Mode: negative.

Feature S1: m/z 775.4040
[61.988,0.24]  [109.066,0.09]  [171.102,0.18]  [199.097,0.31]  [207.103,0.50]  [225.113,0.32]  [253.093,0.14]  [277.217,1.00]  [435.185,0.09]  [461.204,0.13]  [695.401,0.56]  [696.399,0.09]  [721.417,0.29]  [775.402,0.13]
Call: Low-mass fragments fit 109.066 C7H9O-. No formula scored well. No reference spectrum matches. Energy setting: 27.5.

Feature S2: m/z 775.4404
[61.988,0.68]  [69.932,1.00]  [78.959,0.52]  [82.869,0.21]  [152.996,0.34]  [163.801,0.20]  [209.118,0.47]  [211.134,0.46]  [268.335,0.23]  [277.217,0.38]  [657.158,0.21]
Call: Tentative composition C39H68O13P-. Some main peaks are unassigned, so the spectrum may be mixed. Energy setting: 27.5.

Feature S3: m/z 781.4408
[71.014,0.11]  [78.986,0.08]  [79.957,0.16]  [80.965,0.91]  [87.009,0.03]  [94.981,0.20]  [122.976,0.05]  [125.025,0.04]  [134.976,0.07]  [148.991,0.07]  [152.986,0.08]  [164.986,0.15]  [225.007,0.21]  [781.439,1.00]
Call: A weak lead: SQDG 29:1;O2, C38H70O14S, [M-H]-. Confidence 0.51. Energy setting: 27.5.
Annotated peaks: 781.439 C38H69O14S- (precursor); 225.007 C6H9O7S-; 164.986 C4H5O5S-; 152.986 C3H5O5S-; 148.991 C4H5O4S-; 134.976 C3H3O4S-; 122.976 C2H3O4S-; 94.981 CH3O3S-; 80.965 HO3S-; 78.986 CH3O2S-; 71.014 C3H3O2-

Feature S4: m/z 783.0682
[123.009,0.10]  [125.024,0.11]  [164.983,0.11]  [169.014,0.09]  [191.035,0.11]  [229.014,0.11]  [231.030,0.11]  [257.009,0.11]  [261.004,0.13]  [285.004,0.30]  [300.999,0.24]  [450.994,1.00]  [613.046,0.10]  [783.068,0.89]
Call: [M-H]- of C34H24O22; a weak lead is O=C(OC1C(O)OC(CO)C(O)C1OC(=O)c1cc(O)c(O)c(O)c1Oc1cc2c(=O)oc3c(O)c(O)cc4c(=O)oc(c1O)c2c34)c1cc(O)c(O)c(O)c1 or something close to it. Confidence 0.51. Energy setting: 27.5.
Annotated peaks: 783.068 C34H23O22- (precursor); 613.046 C27H17O17-; 231.030 C12H7O5-; 191.035 C10H7O4-; 169.014 C7H5O5-; 125.024 C6H5O3-

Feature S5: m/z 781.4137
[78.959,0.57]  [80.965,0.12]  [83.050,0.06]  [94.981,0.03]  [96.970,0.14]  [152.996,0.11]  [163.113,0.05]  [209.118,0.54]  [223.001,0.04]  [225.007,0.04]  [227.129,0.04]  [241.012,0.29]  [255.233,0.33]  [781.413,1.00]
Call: Probably PI 28:2;O2, C37H67O15P, as [M-H]-. Confidence 0.72. Energy setting: 27.5.
Annotated peaks: 781.413 C37H66O15P- (precursor); 255.233 C16H31O2-; 241.012 C6H10O8P-; 227.129 C12H19O4-; 223.001 C6H8O7P-; 209.118 C12H17O3-; 163.113 C11H15O-; 152.996 C3H6O5P-; 96.970 H2O4P-; 83.050 C5H7O-; 78.959 O3P-

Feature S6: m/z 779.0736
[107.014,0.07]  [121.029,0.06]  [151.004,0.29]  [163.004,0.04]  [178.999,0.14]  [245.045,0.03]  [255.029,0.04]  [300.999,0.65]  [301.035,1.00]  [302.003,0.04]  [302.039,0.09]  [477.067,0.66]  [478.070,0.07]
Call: Tentative composition C35H23O21-. Confidence 0.63. Energy setting: 27.5.
Annotated peaks: 301.035 C15H9O7-; 121.029 C7H5O2-

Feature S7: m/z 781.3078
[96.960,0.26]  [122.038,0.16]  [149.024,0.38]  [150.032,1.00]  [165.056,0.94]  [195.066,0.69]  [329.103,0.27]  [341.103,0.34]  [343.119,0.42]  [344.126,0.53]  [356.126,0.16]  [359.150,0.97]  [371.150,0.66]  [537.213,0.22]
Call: C41H49O15-; most likely C41H50O15 as [M-H]-. No structure assigned. Confidence 0.83. Energy setting: 27.5.
Annotated peaks: 537.213 C30H33O9-; 371.150 C21H23O6-; 359.150 C20H23O6-; 356.126 C20H20O6-•; 343.119 C19H19O6-; 341.103 C19H17O6-; 329.103 C18H17O6-; 195.066 C10H11O4-; 165.056 C9H9O3-; 150.032 C8H6O3-•; 149.024 C8H5O3-; 122.038 C7H6O2-•
Chance of each structure for C41H50O15 [M-H]-: COc1cc(C(O)C(CO)Oc2ccc(C(O)C(CO)Oc3c(OC)cc(C4Oc5c(OC)cc(CCCO)cc5C4CO)cc3OC)cc2OC)ccc1O (in silico) 0.13; not listed 0.87

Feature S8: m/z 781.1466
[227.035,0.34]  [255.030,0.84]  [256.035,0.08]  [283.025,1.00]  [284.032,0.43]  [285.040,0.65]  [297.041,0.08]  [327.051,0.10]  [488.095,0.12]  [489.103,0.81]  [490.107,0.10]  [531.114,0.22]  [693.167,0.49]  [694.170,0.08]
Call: C33H33O22-; most likely C33H34O22 as [M-H]-. No structure assigned. Confidence 0.89. Energy setting: 27.5.
Annotated peaks: 693.167 C31H33O18- loss of C2O4; 531.114 C25H23O13-; 489.103 C23H21O12-; 488.095 C23H20O12-•; 327.051 C17H11O7-; 297.041 C16H9O6-; 285.040 C15H9O6-; 227.035 C13H7O4-
Chance of each structure for C33H34O22 [M-H]-: O=C(O)CC(=O)OCC1OC(Oc2cc(O)c3c(=O)c(OC4OC(COC(=O)CC(=O)O)C(O)C(O)C4O)c(-c4ccc(O)cc4)oc3c2)C(O)C(O)C1O (in silico) 0.12; not listed 0.88

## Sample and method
Source given for the study: Rosa multiflora
Instrument: Q Exactive
Dataset: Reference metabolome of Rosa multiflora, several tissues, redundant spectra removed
